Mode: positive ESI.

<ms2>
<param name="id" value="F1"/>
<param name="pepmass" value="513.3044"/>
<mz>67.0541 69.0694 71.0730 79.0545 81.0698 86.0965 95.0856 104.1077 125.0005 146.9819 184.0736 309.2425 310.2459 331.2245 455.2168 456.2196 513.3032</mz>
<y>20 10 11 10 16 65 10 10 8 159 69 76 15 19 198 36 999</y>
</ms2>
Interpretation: Fragments with one fitting formula: 95.0856 C7H11+, 86.0965 C5H12N+, 81.0698 C6H9+, 67.0541 C5H7+. Retention 15.5 min.

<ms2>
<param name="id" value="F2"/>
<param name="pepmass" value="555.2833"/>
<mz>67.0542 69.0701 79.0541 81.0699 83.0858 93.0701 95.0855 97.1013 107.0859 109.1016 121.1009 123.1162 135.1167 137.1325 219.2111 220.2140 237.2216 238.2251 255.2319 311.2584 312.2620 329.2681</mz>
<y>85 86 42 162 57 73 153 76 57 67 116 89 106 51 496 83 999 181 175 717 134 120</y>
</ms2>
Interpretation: Likely formula C25H46O11S ([M+H]+, ion C25H47O11S+). Class: Glycerolipids. (p = 0.85). Retention 14.7 min.
Fragment ions: m/z 329.2681 C19H37O4+; m/z 311.2584 C19H35O3+; m/z 255.2319 C16H31O2+; m/z 237.2216 C16H29O+; m/z 219.2111 C16H27+; m/z 137.1325 C10H17+; m/z 135.1167 C10H15+; m/z 123.1162 C9H15+; m/z 121.1009 C9H13+; m/z 109.1016 C8H13+; m/z 107.0859 C8H11+; m/z 97.1013 C7H13+; m/z 95.0855 C7H11+; m/z 93.0701 C7H9+; m/z 83.0858 C6H11+; m/z 81.0699 C6H9+; m/z 79.0541 C6H7+; m/z 69.0701 C5H9+; m/z 67.0542 C5H7+

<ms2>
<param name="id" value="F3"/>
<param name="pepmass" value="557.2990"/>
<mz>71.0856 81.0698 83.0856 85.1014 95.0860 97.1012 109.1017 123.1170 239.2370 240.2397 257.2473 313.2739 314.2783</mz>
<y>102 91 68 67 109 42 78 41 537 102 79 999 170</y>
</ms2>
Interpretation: A weak lead: SQMG 16:0, C25H48O11S, [M+H]+. (p = 0.65). Retention 15.9 min.
Fragment ions: m/z 313.2739 C19H37O3+; m/z 257.2473 C16H33O2+; m/z 239.2370 C16H31O+; m/z 123.1170 C9H15+; m/z 109.1017 C8H13+; m/z 97.1012 C7H13+; m/z 95.0860 C7H11+; m/z 85.1014 C6H13+; m/z 83.0856 C6H11+; m/z 81.0698 C6H9+; m/z 71.0856 C5H11+

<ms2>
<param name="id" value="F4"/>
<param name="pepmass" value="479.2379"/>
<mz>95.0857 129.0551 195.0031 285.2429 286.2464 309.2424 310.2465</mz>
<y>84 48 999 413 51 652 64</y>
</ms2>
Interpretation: A weak lead: LPG 14:0, C20H41O9P, [M+Na]+. (p = 0.56). Retention 15.3 min.
Fragment ions: m/z 309.2424 C19H33O3+; m/z 285.2429 C17H33O3+; m/z 195.0031 C3H9NaO6P+; m/z 129.0551 C6H9O3+; m/z 95.0857 C7H11+

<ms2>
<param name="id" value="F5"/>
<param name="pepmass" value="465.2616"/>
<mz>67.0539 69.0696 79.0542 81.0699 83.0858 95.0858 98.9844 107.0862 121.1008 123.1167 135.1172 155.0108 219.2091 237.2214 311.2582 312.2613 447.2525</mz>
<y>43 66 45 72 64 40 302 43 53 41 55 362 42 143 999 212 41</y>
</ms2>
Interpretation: Likely the lipid LPG 16:1 (C22H43O9P, [M+H-H2O]+). (p = 0.78). Retention 15.8 min.
Fragment ions: m/z 447.2525 C22H40O7P+ (loss of H2O); m/z 311.2582 C19H35O3+; m/z 237.2214 C16H29O+; m/z 155.0108 C3H8O5P+; m/z 135.1172 C10H15+; m/z 123.1167 C9H15+; m/z 121.1008 C9H13+; m/z 107.0862 C8H11+; m/z 98.9844 H4O4P+; m/z 95.0858 C7H11+; m/z 83.0858 C6H11+; m/z 81.0699 C6H9+; m/z 79.0542 C6H7+; m/z 69.0696 C5H9+; m/z 67.0539 C5H7+

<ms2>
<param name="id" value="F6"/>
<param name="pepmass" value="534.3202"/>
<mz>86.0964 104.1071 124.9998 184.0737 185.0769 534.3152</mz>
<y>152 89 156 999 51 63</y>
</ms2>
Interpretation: Likely the lipid PC 18:2 (C26H48NO8P, [M+H]+). (p = 0.72). Retention 14.1 min.
Fragment ions: m/z 534.3152 precursor; m/z 184.0737 C5H15NO4P+; m/z 124.9998 C2H6O4P+; m/z 104.1071 C5H14NO+; m/z 86.0964 C5H12N+

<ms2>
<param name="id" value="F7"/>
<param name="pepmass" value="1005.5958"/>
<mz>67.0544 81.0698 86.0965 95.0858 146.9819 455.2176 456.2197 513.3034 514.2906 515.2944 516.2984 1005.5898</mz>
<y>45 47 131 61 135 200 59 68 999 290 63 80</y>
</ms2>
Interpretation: Likely the lipid LPC 16:2 (C24H46NO7P, [2M+Na]+). Another ion of the same compound would help confirm this. (p = 0.84). Retention 15.6 min.
Fragment ions: m/z 1005.5898 precursor; m/z 146.9819 C2H5NaO4P+; m/z 95.0858 C7H11+; m/z 86.0965 C5H12N+; m/z 81.0698 C6H9+; m/z 67.0544 C5H7+

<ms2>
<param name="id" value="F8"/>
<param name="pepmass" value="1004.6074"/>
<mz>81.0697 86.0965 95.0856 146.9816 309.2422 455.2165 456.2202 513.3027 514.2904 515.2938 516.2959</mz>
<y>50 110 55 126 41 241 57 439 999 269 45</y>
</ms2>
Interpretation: Fragments with one fitting formula: 95.0856 C7H11+, 86.0965 C5H12N+. Retention 15.5 min.

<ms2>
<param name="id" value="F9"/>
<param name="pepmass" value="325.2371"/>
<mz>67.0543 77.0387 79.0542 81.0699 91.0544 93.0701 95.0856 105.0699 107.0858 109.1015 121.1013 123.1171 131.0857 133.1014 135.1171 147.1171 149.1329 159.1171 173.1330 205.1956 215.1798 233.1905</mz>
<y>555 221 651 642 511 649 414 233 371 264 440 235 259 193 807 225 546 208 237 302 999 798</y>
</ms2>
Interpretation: Likely the lipid MG 16:3 (C19H32O4, [M+H]+). (p = 0.87). Retention 14.0 min.
Fragment ions: m/z 233.1905 C16H25O+ (loss of C3H8O3); m/z 215.1798 C16H23+; m/z 205.1956 C15H25+; m/z 173.1330 C13H17+; m/z 159.1171 C12H15+; m/z 149.1329 C11H17+; m/z 147.1171 C11H15+; m/z 135.1171 C10H15+; m/z 133.1014 C10H13+; m/z 131.0857 C10H11+; m/z 123.1171 C9H15+; m/z 121.1013 C9H13+; m/z 109.1015 C8H13+; m/z 107.0858 C8H11+; m/z 105.0699 C8H9+; m/z 95.0856 C7H11+; m/z 93.0701 C7H9+; m/z 91.0544 C7H7+; m/z 81.0699 C6H9+; m/z 79.0542 C6H7+; m/z 77.0387 C6H5+; m/z 67.0543 C5H7+

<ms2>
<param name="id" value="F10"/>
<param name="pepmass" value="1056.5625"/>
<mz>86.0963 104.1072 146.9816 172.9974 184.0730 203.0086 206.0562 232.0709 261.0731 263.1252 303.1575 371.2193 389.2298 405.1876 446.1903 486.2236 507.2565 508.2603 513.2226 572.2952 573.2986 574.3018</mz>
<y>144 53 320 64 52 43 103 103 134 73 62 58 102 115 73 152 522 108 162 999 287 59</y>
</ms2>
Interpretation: Fragments with one fitting formula: 104.1072 C5H14NO+, 86.0963 C5H12N+. Retention 13.5 min.

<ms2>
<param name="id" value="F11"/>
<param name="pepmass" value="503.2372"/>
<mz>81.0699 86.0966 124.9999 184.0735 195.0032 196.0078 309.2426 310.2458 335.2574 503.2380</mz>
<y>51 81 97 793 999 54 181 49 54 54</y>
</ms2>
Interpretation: Fragments with one fitting formula: 86.0966 C5H12N+, 81.0699 C6H9+. Retention 15.4 min.

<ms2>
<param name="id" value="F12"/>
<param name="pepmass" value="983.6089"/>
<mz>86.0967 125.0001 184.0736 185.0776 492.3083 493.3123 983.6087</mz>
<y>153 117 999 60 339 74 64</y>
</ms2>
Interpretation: Likely the lipid LPC 16:2 (C24H46NO7P, [2M+H]+). Another ion of the same compound would help confirm this. (p = 0.81). Retention 15.6 min.
Fragment ions: m/z 983.6087 precursor; m/z 492.3083 C24H47NO7P+; m/z 184.0736 C5H15NO4P+; m/z 125.0001 C2H6O4P+; m/z 86.0967 C5H12N+

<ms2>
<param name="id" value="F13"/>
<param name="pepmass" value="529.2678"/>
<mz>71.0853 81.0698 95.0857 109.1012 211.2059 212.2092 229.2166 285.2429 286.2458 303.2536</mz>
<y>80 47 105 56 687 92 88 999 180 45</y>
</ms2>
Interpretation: A weak lead: SQMG 14:0, C23H44O11S, [M+H]+. (p = 0.66). Retention 14.3 min.
Fragment ions: m/z 303.2536 C17H35O4+; m/z 285.2429 C17H33O3+; m/z 229.2166 C14H29O2+; m/z 211.2059 C14H27O+; m/z 109.1012 C8H13+; m/z 95.0857 C7H11+; m/z 81.0698 C6H9+; m/z 71.0853 C5H11+

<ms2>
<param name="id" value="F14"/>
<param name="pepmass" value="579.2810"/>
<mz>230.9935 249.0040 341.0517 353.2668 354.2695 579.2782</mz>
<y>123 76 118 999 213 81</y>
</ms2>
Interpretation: Likely the lipid SQMG 16:0 (C25H48O11S, [M+Na]+). (p = 0.75). Retention 15.9 min.
Fragment ions: m/z 579.2782 precursor; m/z 353.2668 C19H38NaO4+; m/z 341.0517 C9H18NaO10S+

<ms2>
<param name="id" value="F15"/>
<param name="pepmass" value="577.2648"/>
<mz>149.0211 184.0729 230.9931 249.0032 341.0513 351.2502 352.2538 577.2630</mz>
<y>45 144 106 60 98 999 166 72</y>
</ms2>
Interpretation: A weak lead: SQMG 16:1, C25H46O11S, [M+Na]+. (p = 0.56). Retention 14.7 min.
Fragment ions: m/z 577.2630 precursor; m/z 351.2502 C19H36NaO4+; m/z 341.0513 C9H18NaO10S+; m/z 184.0729 C9H12O4+•; m/z 149.0211 C6H6NaO3+

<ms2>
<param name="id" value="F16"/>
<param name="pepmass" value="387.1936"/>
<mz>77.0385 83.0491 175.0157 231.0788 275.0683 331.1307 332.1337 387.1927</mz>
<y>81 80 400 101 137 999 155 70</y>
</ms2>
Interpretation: Tentative composition C19H32O6P+. (p = 0.66). Retention 13.8 min.
Chance of each structure for C19H31O6P [M+H]+: CC(C)(C)c1ccc(OP2(=O)OCC(CO)(CO)CO2)c(C(C)(C)C)c1 (in silico), p=0.18; not listed, p=0.82
Fragment ions: m/z 387.1927 precursor; m/z 331.1307 C15H24O6P+ (loss of C4H8); m/z 275.0683 C11H16O6P+; m/z 231.0788 C10H16O4P+; m/z 175.0157 C6H8O4P+; m/z 83.0491 C5H7O+; m/z 77.0385 C6H5+

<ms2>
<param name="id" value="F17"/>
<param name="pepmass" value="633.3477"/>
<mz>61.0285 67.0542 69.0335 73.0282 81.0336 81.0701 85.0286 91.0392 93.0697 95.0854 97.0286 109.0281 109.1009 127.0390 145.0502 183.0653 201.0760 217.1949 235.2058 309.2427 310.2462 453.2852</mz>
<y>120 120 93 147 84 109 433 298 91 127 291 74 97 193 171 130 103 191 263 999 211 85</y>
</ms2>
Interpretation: Tentative composition C31H53O13+. Retention 13.7 min.
Fragment ions: m/z 453.2852 C25H41O7+; m/z 309.2427 C19H33O3+; m/z 235.2058 C16H27O+; m/z 217.1949 C16H25+; m/z 201.0760 C9H13O5+; m/z 183.0653 C9H11O4+; m/z 145.0502 C6H9O4+; m/z 127.0390 C6H7O3+; m/z 109.1009 C8H13+; m/z 109.0281 C6H5O2+; m/z 97.0286 C5H5O2+; m/z 95.0854 C7H11+; m/z 93.0697 C7H9+; m/z 91.0392 C3H7O3+; m/z 85.0286 C4H5O2+; m/z 81.0701 C6H9+; m/z 81.0336 C5H5O+; m/z 73.0282 C3H5O2+; m/z 69.0335 C4H5O+; m/z 67.0542 C5H7+; m/z 61.0285 C2H5O2+

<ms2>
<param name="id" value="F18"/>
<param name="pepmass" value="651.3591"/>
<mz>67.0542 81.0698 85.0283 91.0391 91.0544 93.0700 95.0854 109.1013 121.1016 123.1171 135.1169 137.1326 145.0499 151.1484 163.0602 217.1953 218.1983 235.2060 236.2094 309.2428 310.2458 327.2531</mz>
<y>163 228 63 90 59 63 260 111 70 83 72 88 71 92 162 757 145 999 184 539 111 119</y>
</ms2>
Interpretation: Tentative composition C31H55O14+. Retention 13.7 min.
Fragment ions: m/z 327.2531 C19H35O4+; m/z 309.2428 C19H33O3+; m/z 235.2060 C16H27O+; m/z 217.1953 C16H25+; m/z 163.0602 C6H11O5+; m/z 151.1484 C11H19+; m/z 145.0499 C6H9O4+; m/z 137.1326 C10H17+; m/z 135.1169 C10H15+; m/z 123.1171 C9H15+; m/z 121.1016 C9H13+; m/z 109.1013 C8H13+; m/z 95.0854 C7H11+; m/z 93.0700 C7H9+; m/z 91.0544 C7H7+; m/z 91.0391 C3H7O3+; m/z 85.0283 C4H5O2+; m/z 81.0698 C6H9+; m/z 67.0542 C5H7+

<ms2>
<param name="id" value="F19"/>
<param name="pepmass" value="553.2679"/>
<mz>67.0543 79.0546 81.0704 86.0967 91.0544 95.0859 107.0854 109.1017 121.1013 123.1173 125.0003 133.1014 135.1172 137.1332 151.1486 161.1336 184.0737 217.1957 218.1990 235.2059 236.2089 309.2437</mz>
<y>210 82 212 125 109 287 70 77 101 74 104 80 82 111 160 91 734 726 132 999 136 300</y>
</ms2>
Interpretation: Fragments with one fitting formula: 151.1486 C11H19+, 137.1332 C10H17+, 135.1172 C10H15+, 133.1014 C10H13+, 123.1173 C9H15+, 121.1013 C9H13+, 109.1017 C8H13+, 107.0854 C8H11+, 95.0859 C7H11+, 91.0544 C7H7+, 86.0967 C5H12N+, 81.0704 C6H9+, 79.0546 C6H7+, 67.0543 C5H7+. Retention 14.1 min.

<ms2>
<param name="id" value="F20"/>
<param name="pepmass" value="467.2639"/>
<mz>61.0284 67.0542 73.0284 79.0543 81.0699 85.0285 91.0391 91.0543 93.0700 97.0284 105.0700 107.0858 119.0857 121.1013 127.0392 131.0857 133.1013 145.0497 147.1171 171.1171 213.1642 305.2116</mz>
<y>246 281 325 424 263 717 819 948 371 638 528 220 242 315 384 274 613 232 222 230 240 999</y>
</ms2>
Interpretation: Likely the lipid MGMG 16:4 (C25H40O9, [M+H-H2O]+). (p = 0.79). Retention 13.4 min.
Fragment ions: m/z 305.2116 C19H29O3+; m/z 213.1642 C16H21+; m/z 171.1171 C13H15+; m/z 147.1171 C11H15+; m/z 145.0497 C6H9O4+; m/z 133.1013 C10H13+; m/z 131.0857 C10H11+; m/z 127.0392 C6H7O3+; m/z 121.1013 C9H13+; m/z 119.0857 C9H11+; m/z 107.0858 C8H11+; m/z 105.0700 C8H9+; m/z 97.0284 C5H5O2+; m/z 93.0700 C7H9+; m/z 91.0543 C7H7+; m/z 91.0391 C3H7O3+; m/z 85.0285 C4H5O2+; m/z 81.0699 C6H9+; m/z 79.0543 C6H7+; m/z 73.0284 C3H5O2+; m/z 67.0542 C5H7+; m/z 61.0284 C2H5O2+

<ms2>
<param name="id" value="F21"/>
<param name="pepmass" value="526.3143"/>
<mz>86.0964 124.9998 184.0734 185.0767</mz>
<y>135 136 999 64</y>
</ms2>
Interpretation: A weak lead: PC 16:0;O, C24H48NO9P, [M+H]+. (p = 0.97). Retention 13.4 min.
Fragment ions: m/z 184.0734 C5H15NO4P+; m/z 124.9998 C2H6O4P+; m/z 86.0964 C5H12N+

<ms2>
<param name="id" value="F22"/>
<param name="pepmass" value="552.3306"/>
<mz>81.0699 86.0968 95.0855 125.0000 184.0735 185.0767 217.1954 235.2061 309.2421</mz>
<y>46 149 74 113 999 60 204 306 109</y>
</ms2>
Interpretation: Tentative composition C26H51NO9P+. (p = 0.77). Retention 14.1 min.
Fragment ions: m/z 309.2421 C19H33O3+; m/z 235.2061 C16H27O+; m/z 217.1954 C16H25+; m/z 184.0735 C5H15NO4P+; m/z 125.0000 C2H6O4P+; m/z 95.0855 C7H11+; m/z 86.0968 C5H12N+; m/z 81.0699 C6H9+

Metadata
Organism or sample type: Pseudo-nitzschia multistriata
Instrument: Bruker Daltonics maXis series
This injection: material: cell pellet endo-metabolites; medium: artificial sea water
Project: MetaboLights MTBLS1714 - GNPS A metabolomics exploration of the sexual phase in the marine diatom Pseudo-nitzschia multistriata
